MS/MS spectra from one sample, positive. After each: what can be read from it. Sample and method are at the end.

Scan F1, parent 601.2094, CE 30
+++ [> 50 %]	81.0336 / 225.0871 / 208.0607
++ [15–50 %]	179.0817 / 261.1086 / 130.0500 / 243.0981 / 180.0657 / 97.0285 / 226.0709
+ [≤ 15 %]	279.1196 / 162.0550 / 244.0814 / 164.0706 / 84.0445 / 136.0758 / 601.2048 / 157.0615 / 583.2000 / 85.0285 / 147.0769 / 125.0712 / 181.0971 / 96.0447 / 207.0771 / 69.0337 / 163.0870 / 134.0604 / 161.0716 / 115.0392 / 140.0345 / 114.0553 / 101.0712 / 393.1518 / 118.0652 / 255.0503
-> Formula candidates: C22H37N2O17+ (97% of fragment height). If C22H37N2O17+: peaks explained: 583.2000 C22H35N2O16+, 279.1196 C10H19N2O7+, 261.1086 C10H17N2O6+, 244.0814 C10H14NO6+, 243.0981 C10H15N2O5+, 226.0709 C10H12NO5+, 225.0871 C10H13N2O4+, 208.0607 C10H10NO4+, 207.0771 C10H11N2O3+, 181.0971 C9H13N2O2+, 180.0657 C9H10NO3+, 179.0817 C9H11N2O2+, 164.0706 C9H10NO2+, 162.0550 C9H8NO2+, 157.0615 C6H9N2O3+, 147.0769 C5H11N2O3+, 136.0758 C8H10NO+, 130.0500 C5H8NO3+, 125.0712 C6H9N2O+, 97.0285 C5H5O2+, 96.0447 C5H6NO+, 85.0285 C4H5O2+, 84.0445 C4H6NO+, 81.0336 C5H5O+. tR 588 s.

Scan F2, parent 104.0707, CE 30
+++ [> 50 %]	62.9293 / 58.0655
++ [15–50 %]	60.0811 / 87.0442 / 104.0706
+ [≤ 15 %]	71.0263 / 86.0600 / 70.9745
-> C4H10NO2+; most likely C4H9NO2 as [M+H]+. No structure assigned. tR 810 s.
Fragment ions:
58.0655 = C3H8N+
60.0811 = C3H10N+
86.0600 = C4H8NO+
87.0442 = C4H7O2+
104.0706 = C4H10NO2+ precursor

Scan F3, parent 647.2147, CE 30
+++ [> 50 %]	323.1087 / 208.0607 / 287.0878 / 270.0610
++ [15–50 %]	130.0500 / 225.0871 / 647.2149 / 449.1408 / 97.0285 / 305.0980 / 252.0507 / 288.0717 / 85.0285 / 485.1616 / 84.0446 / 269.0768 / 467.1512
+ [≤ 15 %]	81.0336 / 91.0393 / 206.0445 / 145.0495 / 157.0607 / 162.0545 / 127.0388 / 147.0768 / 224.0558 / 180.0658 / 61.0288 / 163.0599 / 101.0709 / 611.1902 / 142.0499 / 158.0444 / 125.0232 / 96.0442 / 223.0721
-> Formula candidates: C23H39N2O19+ (100% of fragment height). If C23H39N2O19+: main product ions: 485.1616 C17H29N2O14+, 467.1512 C17H27N2O13+, 449.1408 C17H25N2O12+, 323.1087 C11H19N2O9+, 305.0980 C11H17N2O8+, 288.0717 C11H14NO8+, 287.0878 C11H15N2O7+, 270.0610 C11H12NO7+, 269.0768 C11H13N2O6+, 252.0507 C11H10NO6+, 225.0871 C10H13N2O4+, 224.0558 C10H10NO5+, 223.0721 C10H11N2O4+, 208.0607 C10H10NO4+, 206.0445 C10H8NO4+, 180.0658 C9H10NO3+, 163.0599 C6H11O5+, 162.0545 C9H8NO2+, 158.0444 C6H8NO4+, 157.0607 C6H9N2O3+, 147.0768 C5H11N2O3+, 145.0495 C6H9O4+, 142.0499 C6H8NO3+, 130.0500 C5H8NO3+, 127.0388 C6H7O3+, 125.0232 C6H5O3+, 101.0709 C4H9N2O+, 97.0285 C5H5O2+, 96.0442 C5H6NO+, 91.0393 C3H7O3+, 85.0285 C4H5O2+, 84.0446 C4H6NO+, 81.0336 C5H5O+, 61.0288 C2H5O2+. Losses from the precursor: C6H10O5 to 485.1616, C6H12O6 to 467.1512, C12H20O10 to 323.1087. tR 607 s.

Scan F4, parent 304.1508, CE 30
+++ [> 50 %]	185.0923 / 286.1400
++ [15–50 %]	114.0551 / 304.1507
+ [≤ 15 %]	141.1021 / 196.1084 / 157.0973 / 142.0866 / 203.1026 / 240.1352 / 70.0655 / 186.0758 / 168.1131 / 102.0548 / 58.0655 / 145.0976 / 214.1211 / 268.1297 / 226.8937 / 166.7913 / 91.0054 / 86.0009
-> [M+H]+ of C12H21N3O6, probably Nicotianamine, NC(CCNC(CCN1CCC1C(=O)O)C(=O)O)C(=O)O. Class: Carboxylic acids and derivatives. tR 655 s.
Fragment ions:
70.0655 = C4H8N+
114.0551 = C5H8NO2+
141.1021 = C7H13N2O+
142.0866 = C7H12NO2+
157.0973 = C7H13N2O2+
185.0923 = C8H13N2O3+
196.1084 = C9H14N3O2+
203.1026 = C8H15N2O4+
240.1352 = C11H18N3O3+
286.1400 = C12H20N3O5+
304.1507 = C12H22N3O6+ precursor
Candidates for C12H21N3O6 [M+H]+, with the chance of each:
Nicotianamine, NC(CCNC(CCN1CCC1C(=O)O)C(=O)O)C(=O)O: 0.76
none of these: 0.24

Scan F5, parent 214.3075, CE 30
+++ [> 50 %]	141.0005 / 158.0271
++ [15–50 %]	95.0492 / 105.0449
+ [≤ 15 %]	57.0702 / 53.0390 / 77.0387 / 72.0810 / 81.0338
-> Unknown. The spectrum may be mixed. tR 565 s.

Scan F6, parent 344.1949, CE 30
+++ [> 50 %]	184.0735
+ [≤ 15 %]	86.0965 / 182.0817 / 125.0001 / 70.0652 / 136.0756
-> Formula candidates: C17H27N3NaO3+ (100% of fragment height). tR 556 s.

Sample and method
Organism or sample type: Arabidopsis thaliana
MS platform: Thermo Q Exactive HF hybrid Orbitrap
Method: HILIC amide, positive mode
Material: plant tissue
Project: Arabidopsis Nit1 knockout metabolomics
Repository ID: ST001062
